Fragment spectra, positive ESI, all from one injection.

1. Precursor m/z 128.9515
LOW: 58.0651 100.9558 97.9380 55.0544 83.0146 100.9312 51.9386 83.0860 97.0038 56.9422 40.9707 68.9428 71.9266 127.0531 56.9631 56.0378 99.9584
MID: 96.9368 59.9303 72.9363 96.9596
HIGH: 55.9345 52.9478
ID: Reads as inorganic or metal-containing ion.

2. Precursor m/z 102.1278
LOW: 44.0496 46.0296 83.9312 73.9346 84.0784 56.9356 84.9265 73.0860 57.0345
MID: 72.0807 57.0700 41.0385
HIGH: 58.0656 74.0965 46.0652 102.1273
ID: Losses from the precursor: C2H4 to 74.0965, C2H7N to 57.0700, C4H8 to 46.0652. Fragment formulas: 74.0965 C4H12N+, 58.0656 C3H8N+, 46.0652 C2H8N+. [M+H]+ of C6H15N, probably Triethylamine, CCN(CC)CC. Likely class: Organonitrogen compounds.
Structure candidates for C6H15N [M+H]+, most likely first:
0.80 Triethylamine, CCN(CC)CC
0.20 something else

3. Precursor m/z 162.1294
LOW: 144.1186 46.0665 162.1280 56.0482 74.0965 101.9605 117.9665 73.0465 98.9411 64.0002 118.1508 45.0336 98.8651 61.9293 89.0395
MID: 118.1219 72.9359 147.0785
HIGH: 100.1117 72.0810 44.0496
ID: By mass alone: 100.1117 C6H14N+, 74.0965 C4H12N+, 72.0810 C4H10N+, 44.0496 C2H6N+. No confident formula. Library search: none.

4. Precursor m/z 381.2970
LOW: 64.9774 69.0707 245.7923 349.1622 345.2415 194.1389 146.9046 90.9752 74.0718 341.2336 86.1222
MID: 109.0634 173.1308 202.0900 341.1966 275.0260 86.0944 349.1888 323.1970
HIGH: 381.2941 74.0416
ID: By mass alone: 74.0718 C2H8N3+, 69.0707 C5H9+. No confident formula. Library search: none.

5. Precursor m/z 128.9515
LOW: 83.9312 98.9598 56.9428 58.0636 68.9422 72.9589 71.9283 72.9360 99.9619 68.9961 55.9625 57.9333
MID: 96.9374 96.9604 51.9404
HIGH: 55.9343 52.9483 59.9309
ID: Reads as inorganic or metal-containing ion.

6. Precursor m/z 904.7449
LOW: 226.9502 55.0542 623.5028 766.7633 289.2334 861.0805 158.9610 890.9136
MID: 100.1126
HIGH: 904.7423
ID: By mass alone: 100.1126 C6H14N+, 55.0542 C4H7+. No confident formula. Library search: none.

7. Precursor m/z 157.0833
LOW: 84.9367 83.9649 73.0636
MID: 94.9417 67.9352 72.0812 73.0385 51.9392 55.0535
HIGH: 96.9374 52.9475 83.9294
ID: Reads as inorganic or metal-containing ion.

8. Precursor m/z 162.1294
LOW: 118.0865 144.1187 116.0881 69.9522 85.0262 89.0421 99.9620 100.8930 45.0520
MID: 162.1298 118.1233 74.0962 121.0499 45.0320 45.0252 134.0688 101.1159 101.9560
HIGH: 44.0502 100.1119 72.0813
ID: By mass alone: 100.1119 C6H14N+, 74.0962 C4H12N+, 44.0502 C2H6N+. No confident formula. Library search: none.

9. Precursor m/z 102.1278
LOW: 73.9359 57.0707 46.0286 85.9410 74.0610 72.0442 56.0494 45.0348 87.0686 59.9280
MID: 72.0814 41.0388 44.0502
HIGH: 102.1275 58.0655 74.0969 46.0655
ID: Losses from the precursor: C2H4 to 74.0969, C4H8 to 46.0655. Main product ions: 74.0969 C4H12N+, 72.0814 C4H10N+, 58.0655 C3H8N+, 46.0655 C2H8N+. [M+H]+ of C6H15N, probably Triethylamine, CCN(CC)CC. Likely class: Organonitrogen compounds.
Structure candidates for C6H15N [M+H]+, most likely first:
0.80 Triethylamine, CCN(CC)CC
0.20 something else

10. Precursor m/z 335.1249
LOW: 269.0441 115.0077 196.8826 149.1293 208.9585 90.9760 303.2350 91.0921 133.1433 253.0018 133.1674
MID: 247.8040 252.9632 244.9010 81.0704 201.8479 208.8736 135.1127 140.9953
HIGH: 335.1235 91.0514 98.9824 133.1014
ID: C19H20NaO4+; most likely C19H20O4 as [M+Na]+. No structure assigned.

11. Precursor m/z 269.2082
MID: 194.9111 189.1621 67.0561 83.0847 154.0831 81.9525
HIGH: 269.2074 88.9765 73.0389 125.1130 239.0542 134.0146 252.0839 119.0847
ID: No confident formula. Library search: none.

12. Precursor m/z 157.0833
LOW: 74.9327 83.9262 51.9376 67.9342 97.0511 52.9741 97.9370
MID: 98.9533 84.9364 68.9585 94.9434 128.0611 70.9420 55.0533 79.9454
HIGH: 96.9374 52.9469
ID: Reads as inorganic or metal-containing ion.

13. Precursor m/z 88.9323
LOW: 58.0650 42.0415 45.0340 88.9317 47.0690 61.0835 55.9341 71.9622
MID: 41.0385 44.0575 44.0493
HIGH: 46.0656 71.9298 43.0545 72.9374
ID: Probably not a sample metabolite as such: iron adduct ion, FeHO2+.

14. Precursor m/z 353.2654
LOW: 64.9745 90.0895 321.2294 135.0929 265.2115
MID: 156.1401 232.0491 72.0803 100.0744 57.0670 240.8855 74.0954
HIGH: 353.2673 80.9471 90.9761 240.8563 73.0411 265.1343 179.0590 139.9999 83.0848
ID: By mass alone: 83.0848 C6H11+, 74.0954 C4H12N+, 72.0803 C4H10N+. No confident formula. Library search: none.

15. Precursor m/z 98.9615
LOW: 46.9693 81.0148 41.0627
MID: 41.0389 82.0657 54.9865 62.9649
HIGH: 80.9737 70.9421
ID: Reads as inorganic or metal-containing ion.

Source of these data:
Sample origin: Homo sapiens
MS platform: 6545 Q-TOF LC/MS
Project: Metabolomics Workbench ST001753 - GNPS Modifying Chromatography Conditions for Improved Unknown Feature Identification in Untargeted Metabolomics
Keywords: GNPS
Repository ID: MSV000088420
